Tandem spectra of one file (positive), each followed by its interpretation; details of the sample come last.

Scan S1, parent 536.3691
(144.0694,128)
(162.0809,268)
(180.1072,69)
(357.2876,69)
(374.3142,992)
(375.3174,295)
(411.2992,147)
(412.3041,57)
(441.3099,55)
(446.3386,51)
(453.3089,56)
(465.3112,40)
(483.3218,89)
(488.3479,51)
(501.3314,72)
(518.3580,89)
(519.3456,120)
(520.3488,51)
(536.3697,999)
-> Candidate ion formulas, none certain: C29H50N3O6+ (score 0.56, explains 96%); C27H55NO7P+ (score 0.43, explains 100%). If right, neutral C29H49N3O6, [M+H]+. Assuming C29H50N3O6+: main product ions: 519.3456 C29H47N2O6+, 518.3580 C29H48N3O5+, 501.3314 C29H45N2O5+, 488.3479 C28H46N3O4+, 483.3218 C29H43N2O4+, 465.3112 C29H41N2O3+, 453.3089 C28H41N2O3+, 446.3386 C26H44N3O3+, 441.3099 C27H41N2O3+, 411.2992 C26H39N2O2+. Mass differences fit NH3 to 519.3456, C6H10O5 to 374.3142. Retention time: 5.3 min.

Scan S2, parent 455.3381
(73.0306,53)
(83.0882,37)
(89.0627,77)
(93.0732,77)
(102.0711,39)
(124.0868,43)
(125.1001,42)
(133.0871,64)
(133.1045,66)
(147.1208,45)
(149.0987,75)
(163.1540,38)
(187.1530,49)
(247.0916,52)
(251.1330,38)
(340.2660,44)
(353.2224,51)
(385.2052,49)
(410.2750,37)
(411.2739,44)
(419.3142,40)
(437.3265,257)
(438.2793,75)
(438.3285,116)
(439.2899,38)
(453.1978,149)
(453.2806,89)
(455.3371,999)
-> Mass differences fit H2O to 437.3265, 2 H2O to 419.3142. Small ions: 163.1540 C6H19N4O+. Retention time: 5.5 min.

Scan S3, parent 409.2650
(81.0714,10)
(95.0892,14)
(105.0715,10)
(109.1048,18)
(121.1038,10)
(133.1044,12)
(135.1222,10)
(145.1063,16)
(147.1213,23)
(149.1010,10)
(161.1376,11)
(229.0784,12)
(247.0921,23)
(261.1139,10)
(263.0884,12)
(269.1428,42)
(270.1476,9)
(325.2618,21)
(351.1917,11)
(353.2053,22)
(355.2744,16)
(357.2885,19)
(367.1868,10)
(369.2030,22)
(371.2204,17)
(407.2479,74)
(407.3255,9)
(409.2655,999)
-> Mass differences fit C4H8 to 353.2053. Small ions: 81.0714 C6H9+. Retention time: 5.6 min.

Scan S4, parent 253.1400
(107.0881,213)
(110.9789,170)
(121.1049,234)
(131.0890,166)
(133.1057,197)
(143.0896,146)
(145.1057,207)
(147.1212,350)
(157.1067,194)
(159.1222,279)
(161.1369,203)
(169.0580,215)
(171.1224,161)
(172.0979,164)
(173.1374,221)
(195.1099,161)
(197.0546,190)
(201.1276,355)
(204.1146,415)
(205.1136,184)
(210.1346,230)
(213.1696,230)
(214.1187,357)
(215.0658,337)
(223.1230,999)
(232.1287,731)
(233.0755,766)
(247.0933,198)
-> Mass differences fit HNCO to 210.1346. Retention time: 5.7 min.

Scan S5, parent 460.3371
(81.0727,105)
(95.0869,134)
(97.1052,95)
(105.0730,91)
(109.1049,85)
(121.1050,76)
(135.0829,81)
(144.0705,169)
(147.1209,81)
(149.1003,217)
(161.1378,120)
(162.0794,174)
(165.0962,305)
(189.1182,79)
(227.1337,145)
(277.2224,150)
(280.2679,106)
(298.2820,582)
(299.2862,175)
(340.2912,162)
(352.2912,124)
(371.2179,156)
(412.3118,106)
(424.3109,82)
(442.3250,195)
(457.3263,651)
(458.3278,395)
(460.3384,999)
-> Mass differences fit H2O to 442.3250, C6H10O5 to 298.2820. Small ions: 95.0869 C7H11+. Retention time: 5.8 min.

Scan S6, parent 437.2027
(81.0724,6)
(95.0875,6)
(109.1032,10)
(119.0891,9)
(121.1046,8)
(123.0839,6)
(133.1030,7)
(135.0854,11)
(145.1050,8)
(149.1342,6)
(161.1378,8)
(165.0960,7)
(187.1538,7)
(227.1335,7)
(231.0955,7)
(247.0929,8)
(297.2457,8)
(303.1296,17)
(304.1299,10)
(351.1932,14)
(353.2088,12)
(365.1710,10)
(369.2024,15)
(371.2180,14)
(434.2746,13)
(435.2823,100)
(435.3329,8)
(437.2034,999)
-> Small ions: 149.1342 C11H17+, 109.1032 C8H13+, 95.0875 C7H11+. Retention time: 5.8 min.

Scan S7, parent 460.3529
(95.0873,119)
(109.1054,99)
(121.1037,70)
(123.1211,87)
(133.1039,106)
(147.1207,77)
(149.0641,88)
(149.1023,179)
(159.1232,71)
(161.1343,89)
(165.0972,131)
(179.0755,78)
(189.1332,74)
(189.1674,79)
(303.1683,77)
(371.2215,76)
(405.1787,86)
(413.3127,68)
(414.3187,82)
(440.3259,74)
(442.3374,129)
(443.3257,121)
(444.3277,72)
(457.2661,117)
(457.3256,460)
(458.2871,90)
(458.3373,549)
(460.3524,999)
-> Tentative composition C27H46N3O3+. This scan alone may not settle the call. Retention time: 6.3 min.

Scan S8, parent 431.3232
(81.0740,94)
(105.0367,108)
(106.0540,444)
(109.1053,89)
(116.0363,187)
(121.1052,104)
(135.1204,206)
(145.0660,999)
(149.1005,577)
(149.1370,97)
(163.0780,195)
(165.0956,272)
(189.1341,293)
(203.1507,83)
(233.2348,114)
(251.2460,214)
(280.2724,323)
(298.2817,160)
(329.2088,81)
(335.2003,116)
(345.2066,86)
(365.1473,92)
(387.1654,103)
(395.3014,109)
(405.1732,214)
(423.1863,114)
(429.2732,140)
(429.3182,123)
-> Mass differences fit 2 H2O to 395.3014. Retention time: 6.5 min.

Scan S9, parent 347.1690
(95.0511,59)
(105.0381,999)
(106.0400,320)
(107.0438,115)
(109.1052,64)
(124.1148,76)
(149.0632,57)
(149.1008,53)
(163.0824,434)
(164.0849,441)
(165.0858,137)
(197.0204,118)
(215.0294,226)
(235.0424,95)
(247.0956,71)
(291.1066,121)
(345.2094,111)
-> Mass differences fit C4H8 to 291.1066. Small ions: 95.0511 C6H7O+. Retention time: 6.5 min.

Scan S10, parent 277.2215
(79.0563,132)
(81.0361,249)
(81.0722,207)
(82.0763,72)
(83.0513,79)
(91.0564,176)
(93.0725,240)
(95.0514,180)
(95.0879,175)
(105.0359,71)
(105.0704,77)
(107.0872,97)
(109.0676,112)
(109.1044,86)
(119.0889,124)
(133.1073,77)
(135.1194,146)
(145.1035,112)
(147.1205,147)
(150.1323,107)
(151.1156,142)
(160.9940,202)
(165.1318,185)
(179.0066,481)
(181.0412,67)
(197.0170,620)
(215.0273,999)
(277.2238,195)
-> Small ions: 79.0563 C6H7+. Retention time: 6.8 min.

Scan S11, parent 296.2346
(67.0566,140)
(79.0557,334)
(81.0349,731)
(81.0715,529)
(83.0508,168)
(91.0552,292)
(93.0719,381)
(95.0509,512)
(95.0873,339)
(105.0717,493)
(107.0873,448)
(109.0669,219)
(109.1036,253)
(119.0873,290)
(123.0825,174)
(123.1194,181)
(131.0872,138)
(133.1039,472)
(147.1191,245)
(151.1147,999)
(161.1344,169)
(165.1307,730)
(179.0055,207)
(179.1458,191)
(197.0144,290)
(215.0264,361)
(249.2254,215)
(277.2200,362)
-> Small ions: 123.0825 C8H11O+, 109.0669 C7H9O+, 107.0873 C8H11+, 95.0873 C7H11+, 93.0719 C7H9+, 81.0715 C6H9+, 79.0557 C6H7+. Retention time: 6.8 min.

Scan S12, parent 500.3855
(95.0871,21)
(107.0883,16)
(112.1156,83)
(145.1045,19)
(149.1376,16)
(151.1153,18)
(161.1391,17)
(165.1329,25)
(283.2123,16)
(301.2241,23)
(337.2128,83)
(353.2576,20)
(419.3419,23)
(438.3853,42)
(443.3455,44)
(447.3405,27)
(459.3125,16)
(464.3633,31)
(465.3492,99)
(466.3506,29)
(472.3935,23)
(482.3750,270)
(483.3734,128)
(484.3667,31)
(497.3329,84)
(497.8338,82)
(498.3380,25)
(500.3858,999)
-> Mass differences fit H2O to 482.3750, H2O + NH3 to 465.3492, 2 H2O to 464.3633. Small ions: 95.0871 C7H11+. Retention time: 7.5 min.

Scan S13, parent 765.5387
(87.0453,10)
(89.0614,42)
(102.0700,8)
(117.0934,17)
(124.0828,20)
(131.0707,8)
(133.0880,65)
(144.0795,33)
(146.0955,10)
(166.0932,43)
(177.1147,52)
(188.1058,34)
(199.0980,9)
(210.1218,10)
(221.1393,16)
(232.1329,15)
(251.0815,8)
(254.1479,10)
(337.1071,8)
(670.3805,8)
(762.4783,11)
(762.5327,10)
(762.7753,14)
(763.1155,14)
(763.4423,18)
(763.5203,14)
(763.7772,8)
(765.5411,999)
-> Small ions: 89.0614 C4H9O2+, 87.0453 C4H7O2+. Retention time: 7.8 min.

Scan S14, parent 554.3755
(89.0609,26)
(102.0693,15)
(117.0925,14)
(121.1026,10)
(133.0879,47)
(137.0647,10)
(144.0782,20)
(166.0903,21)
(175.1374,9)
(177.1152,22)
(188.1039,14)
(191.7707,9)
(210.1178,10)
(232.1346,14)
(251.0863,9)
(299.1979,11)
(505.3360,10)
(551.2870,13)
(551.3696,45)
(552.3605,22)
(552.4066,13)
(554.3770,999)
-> Small ions: 121.1026 C9H13+, 89.0609 C4H9O2+. Retention time: 7.9 min.

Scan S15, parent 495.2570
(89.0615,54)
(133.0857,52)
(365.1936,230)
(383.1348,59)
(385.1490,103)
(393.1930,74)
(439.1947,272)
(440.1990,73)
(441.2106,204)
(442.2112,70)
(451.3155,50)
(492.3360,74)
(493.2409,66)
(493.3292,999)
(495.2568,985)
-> Mass differences fit C4H8 to 439.1947. Small ions: 89.0615 C4H9O2+. Retention time: 8.0 min.

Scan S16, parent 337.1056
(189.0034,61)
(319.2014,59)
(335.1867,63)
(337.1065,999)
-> Composition C18H18NaO5+; not identified further. Another ion of the same compound would help confirm this. Retention time: 8.1 min.

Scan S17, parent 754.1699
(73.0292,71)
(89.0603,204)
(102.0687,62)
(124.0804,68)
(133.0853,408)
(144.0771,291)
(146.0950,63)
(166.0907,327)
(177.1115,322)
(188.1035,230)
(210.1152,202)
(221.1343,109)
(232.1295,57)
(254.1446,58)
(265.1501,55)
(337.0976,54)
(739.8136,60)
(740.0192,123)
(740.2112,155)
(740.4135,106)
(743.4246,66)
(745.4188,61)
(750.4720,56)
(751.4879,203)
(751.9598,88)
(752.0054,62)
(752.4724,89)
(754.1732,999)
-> Small ions: 89.0603 C4H9O2+, 73.0292 C3H5O2+. Retention time: 8.3 min.

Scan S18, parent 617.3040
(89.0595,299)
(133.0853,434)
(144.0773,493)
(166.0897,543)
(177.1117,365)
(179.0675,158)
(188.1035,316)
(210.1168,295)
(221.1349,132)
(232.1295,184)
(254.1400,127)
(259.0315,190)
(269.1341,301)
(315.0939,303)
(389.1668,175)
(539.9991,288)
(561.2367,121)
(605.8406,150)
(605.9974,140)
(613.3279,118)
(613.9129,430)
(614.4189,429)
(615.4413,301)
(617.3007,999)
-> Mass differences fit C4H8 to 561.2367. Small ions: 89.0595 C4H9O2+. Retention time: 8.4 min.

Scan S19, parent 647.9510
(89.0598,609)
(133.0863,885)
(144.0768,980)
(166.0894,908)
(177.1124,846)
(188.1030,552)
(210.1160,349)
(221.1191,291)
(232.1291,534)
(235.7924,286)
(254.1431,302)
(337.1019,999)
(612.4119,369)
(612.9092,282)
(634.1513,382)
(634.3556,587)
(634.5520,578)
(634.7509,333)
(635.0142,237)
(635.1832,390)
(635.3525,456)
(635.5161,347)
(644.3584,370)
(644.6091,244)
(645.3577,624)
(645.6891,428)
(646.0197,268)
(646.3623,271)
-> Mass differences fit H2O + NH3 to 612.9092. Small ions: 89.0598 C4H9O2+. Retention time: 8.4 min.

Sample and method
Organism or sample type: Homo sapiens
MS platform: impact
Method: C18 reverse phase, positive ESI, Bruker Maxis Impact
Clinical group: type 1 diabetes
Extract: methanol-water (1:1)
Material: feces
Study: SEED Grants - - Fecal
